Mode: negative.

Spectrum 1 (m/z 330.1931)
Major [30-100%] at m/z 141.0920 [C8H13O2-].
Minor [0-10%] at m/z 301.0697,74.0246,79.9572,124.0073,216.9223,147.9210,103.9311,234.0898,300.0619.
Annotation: Ion formula probably C16H28NO6-. A better scan would help confirm this. Estimated probability 0.72. Collision energy 40.

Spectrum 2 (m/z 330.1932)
Major [30-100%] at m/z 141.0920 [C8H13O2-].
Minor [0-10%] at m/z 330.1934 [C16H28NO6- (precursor)],193.9266,144.1029,185.1183,149.9367,316.0931,201.0954,147.9211,193.1597.
Annotation: Ion formula probably C16H28NO6-. A better scan would help confirm this. Estimated probability 0.72. Collision energy 15.

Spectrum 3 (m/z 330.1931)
Major [30-100%] at m/z 141.0920 [C8H13O2-].
Minor [0-10%] at m/z 330.1924 [C16H28NO6- (precursor)],185.1182,149.9368,147.9210,316.0931,193.9267,234.9328,201.0956.
Annotation: Ion formula probably C16H28NO6-. A better scan would help confirm this. Estimated probability 0.72. Collision energy 20.

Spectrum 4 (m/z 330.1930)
Major [30-100%] at m/z 141.0920 [C8H13O2-].
Minor [0-10%] at m/z 316.0931,301.0695,330.1921 [C16H28NO6- (precursor)],201.0957,147.9210,315.0856,149.9368,74.0245,234.9326,286.1124,185.1182.
Annotation: Ion formula probably C16H28NO6-. A better scan would help confirm this. Estimated probability 0.72. Collision energy 25.

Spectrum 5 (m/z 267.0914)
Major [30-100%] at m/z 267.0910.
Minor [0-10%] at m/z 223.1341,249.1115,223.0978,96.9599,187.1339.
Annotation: The ion is C10H19O6S-. A better scan would help confirm this. Collision energy 15.

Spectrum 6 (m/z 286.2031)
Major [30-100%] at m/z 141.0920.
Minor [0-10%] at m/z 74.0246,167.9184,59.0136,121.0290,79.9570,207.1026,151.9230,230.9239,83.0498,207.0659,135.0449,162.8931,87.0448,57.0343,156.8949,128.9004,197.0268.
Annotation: Tentative formulas, best first: C15H28NO4- 0.74. If right, neutral C15H29NO4, [M-H]-. Assuming C15H28NO4-: fragment formulas: 141.0920 C8H13O2-, 74.0246 C2H4NO2-. Collision energy 40.

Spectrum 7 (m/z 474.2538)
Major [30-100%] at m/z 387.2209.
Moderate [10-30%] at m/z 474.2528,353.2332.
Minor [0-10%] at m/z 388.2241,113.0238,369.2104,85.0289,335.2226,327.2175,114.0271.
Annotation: Tentative formulas, best first: C23H40NO7S- 0.36. Collision energy 30.

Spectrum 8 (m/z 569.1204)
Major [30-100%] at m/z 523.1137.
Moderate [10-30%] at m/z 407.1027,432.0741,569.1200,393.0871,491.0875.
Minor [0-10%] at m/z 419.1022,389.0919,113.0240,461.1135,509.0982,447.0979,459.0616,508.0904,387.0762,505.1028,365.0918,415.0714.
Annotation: Mass differences fit CH2O2 to 523.1137, C6H8O6 to 393.0871. Tentative formulas, best first: C30H21N2O10- 0.23. Collision energy 20.

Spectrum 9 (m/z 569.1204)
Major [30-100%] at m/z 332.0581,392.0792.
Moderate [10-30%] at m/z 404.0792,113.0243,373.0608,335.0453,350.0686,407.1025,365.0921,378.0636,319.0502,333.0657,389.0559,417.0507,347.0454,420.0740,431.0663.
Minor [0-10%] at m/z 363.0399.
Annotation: Mass differences fit C6H12O6 to 389.0559. Fragments with one fitting formula: 113.0243 C5H5O3-. Possible markers: 113.0243 (hexuronic acid or hexose fragment). Tentative formulas, best first: C24H25O16- 0.32. Collision energy 40.

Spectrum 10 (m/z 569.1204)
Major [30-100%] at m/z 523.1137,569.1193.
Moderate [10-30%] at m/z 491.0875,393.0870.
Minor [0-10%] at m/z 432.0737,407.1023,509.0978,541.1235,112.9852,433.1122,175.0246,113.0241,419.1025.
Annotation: Mass differences fit CH2O2 to 523.1137, C6H8O6 to 393.0870. Collision energy 15.

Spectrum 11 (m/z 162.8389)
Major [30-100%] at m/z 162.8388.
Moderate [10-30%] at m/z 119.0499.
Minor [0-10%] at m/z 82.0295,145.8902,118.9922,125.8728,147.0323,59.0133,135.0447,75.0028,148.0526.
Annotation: No confident match or formula. Collision energy 30.

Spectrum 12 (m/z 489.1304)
Major [30-100%] at m/z 267.0917,140.9869 [C5H2ClN2O-],323.0816 [C15H16ClN2O4-],399.1340 [C18H24ClN2O6- (loss of C2H2O4)],113.0243 [C5H5O3-],269.1072 [C13H18ClN2O2-],168.9819,313.1085 [C18H17O5-],170.9611,287.1180,85.0294 [C4H5O2-],297.1022 [C14H18ClN2O3-],341.0923 [C15H18ClN2O5-].
Moderate [10-30%] at m/z 443.1239 [C19H24ClN2O8- (loss of CH2O2)],309.1023 [C15H18ClN2O3-],285.1022 [C13H18ClN2O3-],265.1125 [C14H18ClN2O-],339.1128 [C16H20ClN2O4-].
Annotation: Ion formula probably C20H26ClN2O10-. Estimated probability 0.56. Collision energy 40.

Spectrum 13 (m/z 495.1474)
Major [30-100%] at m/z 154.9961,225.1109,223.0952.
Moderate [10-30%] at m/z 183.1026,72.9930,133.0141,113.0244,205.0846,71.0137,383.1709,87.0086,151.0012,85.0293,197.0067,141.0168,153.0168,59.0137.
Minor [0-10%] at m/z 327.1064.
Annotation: Fragments with one fitting formula: 113.0244 C5H5O3-, 87.0086 C3H3O3-, 85.0293 C4H5O2-, 72.9930 C2HO3-, 71.0137 C3H3O2-, 59.0137 C2H3O2-. Possible markers: 113.0244 (hexuronic acid or hexose fragment). Collision energy 40.

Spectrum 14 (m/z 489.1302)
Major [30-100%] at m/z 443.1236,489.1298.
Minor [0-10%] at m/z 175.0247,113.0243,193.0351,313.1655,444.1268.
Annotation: Mass differences fit CH2O2 to 443.1236. Fragments with one fitting formula: 113.0243 C5H5O3-. Collision energy 15.

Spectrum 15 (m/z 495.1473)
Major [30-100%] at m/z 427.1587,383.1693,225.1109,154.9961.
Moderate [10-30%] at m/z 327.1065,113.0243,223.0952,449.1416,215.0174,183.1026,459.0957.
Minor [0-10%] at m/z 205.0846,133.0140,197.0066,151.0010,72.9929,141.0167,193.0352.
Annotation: Mass differences fit CH2O2 to 449.1416. Fragments with one fitting formula: 113.0243 C5H5O3-, 72.9929 C2HO3-. Possible markers: 113.0243 (hexuronic acid or hexose fragment). Collision energy 30.

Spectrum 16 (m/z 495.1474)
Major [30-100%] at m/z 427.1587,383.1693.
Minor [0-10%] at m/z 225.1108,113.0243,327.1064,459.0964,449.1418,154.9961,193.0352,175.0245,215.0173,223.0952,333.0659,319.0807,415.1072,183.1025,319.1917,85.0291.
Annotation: Tentative formulas, best first: C18H27N2O14- 0.71. Assuming C18H27N2O14-: fragments: 449.1418 C17H25N2O12-, 225.1108 C7H17N2O6-, 113.0243 C5H5O3-. Collision energy 25.

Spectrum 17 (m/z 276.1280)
Major [30-100%] at m/z 147.0848 [C7H15OS-].
Minor [0-10%] at m/z 141.0920 [C8H13O2-],185.8842,276.1268 [C12H22NO4S- (precursor)],174.9558,84.0451,261.0768,146.9608.
Annotation: Likely formula C12H23NO4S ([M-H]-, ion C12H22NO4S-). Estimated probability 0.72. Collision energy 25.
Chance of each structure for C12H23NO4S [M-H]-: 0.10 CC(=O)NC(CSCCCCCCCO)C(=O)O (in silico); 0.06 CCCCCC(O)CSCC(NC(C)=O)C(=O)O (in silico); 0.84 none of these

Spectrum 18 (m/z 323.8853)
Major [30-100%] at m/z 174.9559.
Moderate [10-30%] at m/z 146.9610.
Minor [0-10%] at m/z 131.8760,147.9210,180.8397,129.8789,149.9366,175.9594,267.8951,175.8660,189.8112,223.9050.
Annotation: Reads as inorganic or metal-containing ion. Estimated probability 0.80. Collision energy 25.

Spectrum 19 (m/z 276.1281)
Major [30-100%] at m/z 147.0848 [C7H15OS-].
Minor [0-10%] at m/z 141.0918 [C8H13O2-],146.9608,185.8841,79.9570.
Annotation: Likely formula C12H23NO4S ([M-H]-, ion C12H22NO4S-). Estimated probability 0.72. Collision energy 30.
Chance of each structure for C12H23NO4S [M-H]-: 0.10 CC(=O)NC(CSCCCCCCCO)C(=O)O (in silico); 0.06 CCCCCC(O)CSCC(NC(C)=O)C(=O)O (in silico); 0.84 none of these

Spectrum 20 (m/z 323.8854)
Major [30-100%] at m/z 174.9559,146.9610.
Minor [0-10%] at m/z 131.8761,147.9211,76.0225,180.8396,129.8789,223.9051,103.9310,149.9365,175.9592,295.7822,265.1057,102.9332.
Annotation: Reads as inorganic or metal-containing ion. Estimated probability 0.80. Collision energy 30.

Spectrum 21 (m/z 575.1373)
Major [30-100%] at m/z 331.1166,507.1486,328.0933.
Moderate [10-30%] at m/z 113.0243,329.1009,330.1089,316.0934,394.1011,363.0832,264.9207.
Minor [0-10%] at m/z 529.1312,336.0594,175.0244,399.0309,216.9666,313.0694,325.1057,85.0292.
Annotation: Fragments with one fitting formula: 113.0243 C5H5O3-, 85.0292 C4H5O2-. Possible markers: 113.0243 (hexuronic acid or hexose fragment). Collision energy 30.

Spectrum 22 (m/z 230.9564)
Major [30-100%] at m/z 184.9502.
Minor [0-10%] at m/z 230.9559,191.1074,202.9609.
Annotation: Reads as inorganic or metal-containing ion. Estimated probability 0.80. Collision energy 15.

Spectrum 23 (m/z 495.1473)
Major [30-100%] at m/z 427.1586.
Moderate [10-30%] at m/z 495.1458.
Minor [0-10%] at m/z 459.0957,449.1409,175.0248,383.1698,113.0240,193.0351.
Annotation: Tentative formulas, best first: C18H27N2O14- 0.78. Collision energy 15.

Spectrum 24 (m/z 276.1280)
Major [30-100%] at m/z 276.1274 [C12H22NO4S- (precursor)],147.0848 [C7H15OS-].
Minor [0-10%] at m/z 141.0920 [C8H13O2-],229.8743,174.9559,261.0767,258.1333,233.1188.
Annotation: Likely formula C12H23NO4S ([M-H]-, ion C12H22NO4S-). Estimated probability 0.72. Collision energy 10.
Chance of each structure for C12H23NO4S [M-H]-: 0.10 CC(=O)NC(CSCCCCCCCO)C(=O)O (in silico); 0.06 CCCCCC(O)CSCC(NC(C)=O)C(=O)O (in silico); 0.84 none of these

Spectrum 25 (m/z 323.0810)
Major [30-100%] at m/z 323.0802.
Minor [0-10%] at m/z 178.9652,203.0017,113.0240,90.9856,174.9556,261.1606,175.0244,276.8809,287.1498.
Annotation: Fragments with one fitting formula: 113.0240 C5H5O3-. Possible markers: 113.0240 (hexuronic acid or hexose fragment). Tentative formulas, best first: C12H19O8S- 0.18. Collision energy 10.

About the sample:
Source given for the study: Homo sapiens
Study: Recurrent unidentified spectra of human urine (consensus spectra)
